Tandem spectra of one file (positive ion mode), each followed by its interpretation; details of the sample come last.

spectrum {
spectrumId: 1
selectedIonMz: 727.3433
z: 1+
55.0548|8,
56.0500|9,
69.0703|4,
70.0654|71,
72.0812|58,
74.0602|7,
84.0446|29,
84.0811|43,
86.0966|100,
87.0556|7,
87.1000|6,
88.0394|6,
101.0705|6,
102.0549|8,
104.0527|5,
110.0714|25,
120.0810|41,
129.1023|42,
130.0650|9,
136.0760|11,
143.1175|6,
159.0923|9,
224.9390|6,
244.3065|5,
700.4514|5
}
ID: Small ions: 159.0923 C10H11N2+, 136.0760 C8H10NO+, 130.0650 C9H8N+, 129.1023 C6H13N2O+, 120.0810 C8H10N+, 110.0714 C5H8N3+, 102.0549 C4H8NO2+, 101.0705 C4H9N2O+, 88.0394 C3H6NO2+, 87.0556 C3H7N2O+, 86.0966 C5H12N+, 84.0811 C5H10N+, 84.0446 C4H6NO+, 74.0602 C3H8NO+, 72.0812 C4H10N+, 70.0654 C4H8N+, 56.0500 C3H6N+, 55.0548 C4H7+. Eluted at 318 s.

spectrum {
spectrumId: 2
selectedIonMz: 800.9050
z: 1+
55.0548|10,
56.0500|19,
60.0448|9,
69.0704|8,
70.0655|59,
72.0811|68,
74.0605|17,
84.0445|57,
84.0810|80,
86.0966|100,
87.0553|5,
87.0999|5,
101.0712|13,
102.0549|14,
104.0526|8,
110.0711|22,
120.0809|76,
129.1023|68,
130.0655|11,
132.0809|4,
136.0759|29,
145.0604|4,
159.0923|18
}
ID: Small ions: 159.0923 C10H11N2+, 136.0759 C8H10NO+, 130.0655 C9H8N+, 129.1023 C6H13N2O+, 120.0809 C8H10N+, 110.0711 C5H8N3+, 102.0549 C4H8NO2+, 101.0712 C4H9N2O+, 86.0966 C5H12N+, 84.0810 C5H10N+, 84.0445 C4H6NO+, 74.0605 C3H8NO+, 72.0811 C4H10N+, 70.0655 C4H8N+, 69.0704 C5H9+, 60.0448 C2H6NO+, 56.0500 C3H6N+, 55.0548 C4H7+. Eluted at 235 s.

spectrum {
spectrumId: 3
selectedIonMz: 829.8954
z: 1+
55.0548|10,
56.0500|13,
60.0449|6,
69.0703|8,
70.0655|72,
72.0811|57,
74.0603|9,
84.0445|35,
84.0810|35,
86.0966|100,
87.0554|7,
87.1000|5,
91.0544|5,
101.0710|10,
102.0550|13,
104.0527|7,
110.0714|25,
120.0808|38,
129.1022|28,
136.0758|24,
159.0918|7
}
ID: Small ions: 159.0918 C10H11N2+, 136.0758 C8H10NO+, 129.1022 C6H13N2O+, 120.0808 C8H10N+, 110.0714 C5H8N3+, 102.0550 C4H8NO2+, 101.0710 C4H9N2O+, 91.0544 C7H7+, 87.0554 C3H7N2O+, 86.0966 C5H12N+, 84.0810 C5H10N+, 84.0445 C4H6NO+, 74.0603 C3H8NO+, 72.0811 C4H10N+, 70.0655 C4H8N+, 69.0703 C5H9+, 60.0449 C2H6NO+, 56.0500 C3H6N+, 55.0548 C4H7+. Eluted at 292 s.

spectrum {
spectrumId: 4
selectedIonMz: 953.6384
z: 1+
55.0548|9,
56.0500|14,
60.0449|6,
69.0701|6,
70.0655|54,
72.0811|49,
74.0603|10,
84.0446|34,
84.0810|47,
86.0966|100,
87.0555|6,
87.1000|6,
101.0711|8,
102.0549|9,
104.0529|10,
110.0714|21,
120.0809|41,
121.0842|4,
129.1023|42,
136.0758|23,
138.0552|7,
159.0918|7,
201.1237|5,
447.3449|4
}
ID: Small ions: 159.0918 C10H11N2+, 138.0552 C7H8NO2+, 136.0758 C8H10NO+, 129.1023 C6H13N2O+, 120.0809 C8H10N+, 110.0714 C5H8N3+, 102.0549 C4H8NO2+, 101.0711 C4H9N2O+, 87.0555 C3H7N2O+, 86.0966 C5H12N+, 84.0810 C5H10N+, 84.0446 C4H6NO+, 74.0603 C3H8NO+, 72.0811 C4H10N+, 70.0655 C4H8N+, 69.0701 C5H9+, 60.0449 C2H6NO+, 56.0500 C3H6N+, 55.0548 C4H7+. Eluted at 300 s.

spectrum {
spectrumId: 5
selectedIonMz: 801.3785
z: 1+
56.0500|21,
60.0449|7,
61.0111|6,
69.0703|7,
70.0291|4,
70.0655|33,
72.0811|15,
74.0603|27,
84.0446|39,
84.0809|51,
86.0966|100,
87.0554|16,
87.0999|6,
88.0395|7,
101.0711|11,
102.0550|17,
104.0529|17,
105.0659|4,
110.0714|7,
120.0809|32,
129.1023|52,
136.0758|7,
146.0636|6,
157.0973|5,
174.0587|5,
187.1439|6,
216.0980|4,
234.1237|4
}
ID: Small ions: 136.0758 C8H10NO+, 129.1023 C6H13N2O+, 120.0809 C8H10N+, 110.0714 C5H8N3+, 102.0550 C4H8NO2+, 101.0711 C4H9N2O+, 88.0395 C3H6NO2+, 87.0554 C3H7N2O+, 86.0966 C5H12N+, 84.0809 C5H10N+, 84.0446 C4H6NO+, 74.0603 C3H8NO+, 72.0811 C4H10N+, 70.0655 C4H8N+, 69.0703 C5H9+, 60.0449 C2H6NO+, 56.0500 C3H6N+. Eluted at 241 s.

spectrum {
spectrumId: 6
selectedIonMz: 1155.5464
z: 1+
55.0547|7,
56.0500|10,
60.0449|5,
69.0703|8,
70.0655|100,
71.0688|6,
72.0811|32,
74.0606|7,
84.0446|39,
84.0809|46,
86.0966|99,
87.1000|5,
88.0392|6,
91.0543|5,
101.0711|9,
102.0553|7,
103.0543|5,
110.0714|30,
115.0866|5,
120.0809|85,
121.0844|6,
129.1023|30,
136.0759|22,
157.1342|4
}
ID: Small ions: 136.0759 C8H10NO+, 129.1023 C6H13N2O+, 120.0809 C8H10N+, 115.0866 C5H11N2O+, 110.0714 C5H8N3+, 102.0553 C4H8NO2+, 101.0711 C4H9N2O+, 88.0392 C3H6NO2+, 86.0966 C5H12N+, 84.0809 C5H10N+, 84.0446 C4H6NO+, 74.0606 C3H8NO+, 72.0811 C4H10N+, 70.0655 C4H8N+, 69.0703 C5H9+, 56.0500 C3H6N+, 55.0547 C4H7+. Eluted at 272 s.

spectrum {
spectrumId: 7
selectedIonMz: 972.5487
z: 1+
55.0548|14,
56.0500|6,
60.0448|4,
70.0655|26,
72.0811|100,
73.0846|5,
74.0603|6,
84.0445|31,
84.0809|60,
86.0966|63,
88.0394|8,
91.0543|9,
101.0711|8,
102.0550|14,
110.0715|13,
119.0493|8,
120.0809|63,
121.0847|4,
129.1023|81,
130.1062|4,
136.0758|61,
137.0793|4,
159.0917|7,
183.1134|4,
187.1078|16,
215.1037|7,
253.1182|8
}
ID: Small ions: 159.0917 C10H11N2+, 136.0758 C8H10NO+, 129.1023 C6H13N2O+, 120.0809 C8H10N+, 110.0715 C5H8N3+, 102.0550 C4H8NO2+, 101.0711 C4H9N2O+, 91.0543 C7H7+, 88.0394 C3H6NO2+, 86.0966 C5H12N+, 84.0809 C5H10N+, 84.0445 C4H6NO+, 74.0603 C3H8NO+, 72.0811 C4H10N+, 70.0655 C4H8N+, 56.0500 C3H6N+, 55.0548 C4H7+. Eluted at 262 s.

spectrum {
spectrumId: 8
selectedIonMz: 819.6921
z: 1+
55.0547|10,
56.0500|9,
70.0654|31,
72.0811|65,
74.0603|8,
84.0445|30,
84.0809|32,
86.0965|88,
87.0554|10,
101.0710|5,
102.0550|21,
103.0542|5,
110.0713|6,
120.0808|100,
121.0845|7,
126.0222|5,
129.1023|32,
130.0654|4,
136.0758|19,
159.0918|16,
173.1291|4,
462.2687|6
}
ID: Small ions: 159.0918 C10H11N2+, 136.0758 C8H10NO+, 129.1023 C6H13N2O+, 120.0808 C8H10N+, 110.0713 C5H8N3+, 103.0542 C8H7+, 102.0550 C4H8NO2+, 87.0554 C3H7N2O+, 86.0965 C5H12N+, 84.0809 C5H10N+, 84.0445 C4H6NO+, 74.0603 C3H8NO+, 72.0811 C4H10N+, 70.0654 C4H8N+, 56.0500 C3H6N+, 55.0547 C4H7+. Eluted at 249 s.

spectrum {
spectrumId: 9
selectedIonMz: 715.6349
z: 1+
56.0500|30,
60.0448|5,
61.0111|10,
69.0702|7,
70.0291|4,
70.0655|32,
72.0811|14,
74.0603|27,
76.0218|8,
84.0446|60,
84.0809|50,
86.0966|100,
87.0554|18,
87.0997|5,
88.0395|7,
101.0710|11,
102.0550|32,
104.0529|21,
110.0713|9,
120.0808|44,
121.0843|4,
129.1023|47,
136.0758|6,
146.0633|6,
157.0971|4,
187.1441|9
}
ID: Formula candidates: C45H83N2O4+ 0.56. Under C45H83N2O4+: peaks explained: 187.1441 C9H19N2O2+, 157.0971 C7H13N2O2+, 136.0758 C8H10NO+, 129.1023 C6H13N2O+, 120.0808 C8H10N+, 102.0550 C4H8NO2+, 101.0710 C4H9N2O+, 88.0395 C3H6NO2+, 87.0554 C3H7N2O+, 86.0966 C5H12N+, 84.0809 C5H10N+, 84.0446 C4H6NO+, 74.0603 C3H8NO+, 72.0811 C4H10N+, 70.0655 C4H8N+, 70.0291 C3H4NO+, 69.0702 C5H9+, 60.0448 C2H6NO+, 56.0500 C3H6N+. Eluted at 242 s.

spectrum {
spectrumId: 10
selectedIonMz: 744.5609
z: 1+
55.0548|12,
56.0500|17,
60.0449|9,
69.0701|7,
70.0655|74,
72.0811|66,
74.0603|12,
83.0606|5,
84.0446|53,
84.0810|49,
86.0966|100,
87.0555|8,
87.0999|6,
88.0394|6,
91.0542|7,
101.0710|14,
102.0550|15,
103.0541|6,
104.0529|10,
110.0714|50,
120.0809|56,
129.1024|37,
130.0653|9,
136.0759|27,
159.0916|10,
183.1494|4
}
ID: Small ions: 159.0916 C10H11N2+, 136.0759 C8H10NO+, 130.0653 C9H8N+, 129.1024 C6H13N2O+, 120.0809 C8H10N+, 110.0714 C5H8N3+, 103.0541 C8H7+, 102.0550 C4H8NO2+, 101.0710 C4H9N2O+, 91.0542 C7H7+, 88.0394 C3H6NO2+, 87.0555 C3H7N2O+, 86.0966 C5H12N+, 84.0810 C5H10N+, 84.0446 C4H6NO+, 83.0606 C4H7N2+, 74.0603 C3H8NO+, 72.0811 C4H10N+, 70.0655 C4H8N+, 69.0701 C5H9+, 60.0449 C2H6NO+, 56.0500 C3H6N+, 55.0548 C4H7+. Eluted at 264 s.

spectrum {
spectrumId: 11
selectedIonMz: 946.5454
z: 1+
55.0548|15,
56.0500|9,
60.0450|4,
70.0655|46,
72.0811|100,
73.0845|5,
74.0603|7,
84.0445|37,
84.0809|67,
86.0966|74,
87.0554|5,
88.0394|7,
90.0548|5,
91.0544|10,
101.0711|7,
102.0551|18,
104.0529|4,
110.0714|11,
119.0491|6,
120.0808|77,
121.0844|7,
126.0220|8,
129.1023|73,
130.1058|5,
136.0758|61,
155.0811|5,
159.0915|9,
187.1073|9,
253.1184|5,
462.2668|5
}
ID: Small ions: 159.0915 C10H11N2+, 136.0758 C8H10NO+, 129.1023 C6H13N2O+, 120.0808 C8H10N+, 110.0714 C5H8N3+, 102.0551 C4H8NO2+, 101.0711 C4H9N2O+, 91.0544 C7H7+, 88.0394 C3H6NO2+, 86.0966 C5H12N+, 84.0809 C5H10N+, 84.0445 C4H6NO+, 74.0603 C3H8NO+, 72.0811 C4H10N+, 70.0655 C4H8N+, 56.0500 C3H6N+, 55.0548 C4H7+. Eluted at 255 s.

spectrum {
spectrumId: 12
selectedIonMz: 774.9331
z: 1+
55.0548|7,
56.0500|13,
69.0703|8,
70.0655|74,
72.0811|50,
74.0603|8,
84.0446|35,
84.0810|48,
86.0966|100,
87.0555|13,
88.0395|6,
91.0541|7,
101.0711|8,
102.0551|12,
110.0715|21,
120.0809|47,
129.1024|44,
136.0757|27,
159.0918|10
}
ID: Small ions: 159.0918 C10H11N2+, 136.0757 C8H10NO+, 129.1024 C6H13N2O+, 120.0809 C8H10N+, 110.0715 C5H8N3+, 102.0551 C4H8NO2+, 101.0711 C4H9N2O+, 91.0541 C7H7+, 88.0395 C3H6NO2+, 87.0555 C3H7N2O+, 86.0966 C5H12N+, 84.0810 C5H10N+, 84.0446 C4H6NO+, 74.0603 C3H8NO+, 72.0811 C4H10N+, 70.0655 C4H8N+, 69.0703 C5H9+, 56.0500 C3H6N+, 55.0548 C4H7+. Eluted at 310 s.

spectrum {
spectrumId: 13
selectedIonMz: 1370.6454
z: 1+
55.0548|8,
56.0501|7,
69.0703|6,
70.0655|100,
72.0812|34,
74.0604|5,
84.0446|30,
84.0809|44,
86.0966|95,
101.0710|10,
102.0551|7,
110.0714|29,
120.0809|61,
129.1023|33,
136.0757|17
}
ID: Small ions: 136.0757 C8H10NO+, 129.1023 C6H13N2O+, 120.0809 C8H10N+, 110.0714 C5H8N3+, 102.0551 C4H8NO2+, 101.0710 C4H9N2O+, 86.0966 C5H12N+, 84.0809 C5H10N+, 84.0446 C4H6NO+, 74.0604 C3H8NO+, 72.0812 C4H10N+, 70.0655 C4H8N+, 69.0703 C5H9+, 56.0501 C3H6N+, 55.0548 C4H7+. Eluted at 273 s.

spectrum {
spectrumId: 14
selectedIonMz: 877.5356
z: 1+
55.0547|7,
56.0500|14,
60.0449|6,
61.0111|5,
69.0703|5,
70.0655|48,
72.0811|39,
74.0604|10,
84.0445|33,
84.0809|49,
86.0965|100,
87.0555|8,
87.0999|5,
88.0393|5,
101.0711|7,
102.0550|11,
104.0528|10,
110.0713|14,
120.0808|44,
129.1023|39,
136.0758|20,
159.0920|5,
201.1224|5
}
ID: Small ions: 136.0758 C8H10NO+, 129.1023 C6H13N2O+, 120.0808 C8H10N+, 110.0713 C5H8N3+, 102.0550 C4H8NO2+, 101.0711 C4H9N2O+, 87.0555 C3H7N2O+, 86.0965 C5H12N+, 84.0809 C5H10N+, 84.0445 C4H6NO+, 74.0604 C3H8NO+, 72.0811 C4H10N+, 70.0655 C4H8N+, 60.0449 C2H6NO+, 56.0500 C3H6N+, 55.0547 C4H7+. Eluted at 303 s.

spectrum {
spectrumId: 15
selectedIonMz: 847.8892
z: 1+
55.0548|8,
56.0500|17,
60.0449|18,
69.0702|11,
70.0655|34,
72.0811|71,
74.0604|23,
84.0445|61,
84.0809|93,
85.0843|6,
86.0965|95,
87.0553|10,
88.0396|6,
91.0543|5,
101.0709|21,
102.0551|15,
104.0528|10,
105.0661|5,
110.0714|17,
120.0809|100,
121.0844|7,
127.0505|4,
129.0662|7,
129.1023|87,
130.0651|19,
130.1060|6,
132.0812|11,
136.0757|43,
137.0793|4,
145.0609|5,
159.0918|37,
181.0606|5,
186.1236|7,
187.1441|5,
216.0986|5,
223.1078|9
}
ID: Small ions: 159.0918 C10H11N2+, 136.0757 C8H10NO+, 132.0812 C9H10N+, 130.0651 C9H8N+, 129.1023 C6H13N2O+, 129.0662 C5H9N2O2+, 120.0809 C8H10N+, 110.0714 C5H8N3+, 105.0661 C3H9N2O2+, 102.0551 C4H8NO2+, 101.0709 C4H9N2O+, 91.0543 C7H7+, 88.0396 C3H6NO2+, 87.0553 C3H7N2O+, 86.0965 C5H12N+, 84.0809 C5H10N+, 84.0445 C4H6NO+, 74.0604 C3H8NO+, 72.0811 C4H10N+, 70.0655 C4H8N+, 69.0702 C5H9+, 60.0449 C2H6NO+, 56.0500 C3H6N+, 55.0548 C4H7+. Eluted at 232 s.

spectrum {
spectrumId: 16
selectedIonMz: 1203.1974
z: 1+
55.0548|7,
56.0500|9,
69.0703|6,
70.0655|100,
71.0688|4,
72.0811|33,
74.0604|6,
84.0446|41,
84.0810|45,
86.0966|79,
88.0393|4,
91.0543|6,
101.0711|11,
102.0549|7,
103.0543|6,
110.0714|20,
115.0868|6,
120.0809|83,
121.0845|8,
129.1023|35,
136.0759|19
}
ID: Small ions: 136.0759 C8H10NO+, 129.1023 C6H13N2O+, 120.0809 C8H10N+, 115.0868 C5H11N2O+, 110.0714 C5H8N3+, 103.0543 C8H7+, 102.0549 C4H8NO2+, 101.0711 C4H9N2O+, 91.0543 C7H7+, 86.0966 C5H12N+, 84.0810 C5H10N+, 84.0446 C4H6NO+, 74.0604 C3H8NO+, 72.0811 C4H10N+, 70.0655 C4H8N+, 69.0703 C5H9+, 56.0500 C3H6N+, 55.0548 C4H7+. Eluted at 272 s.
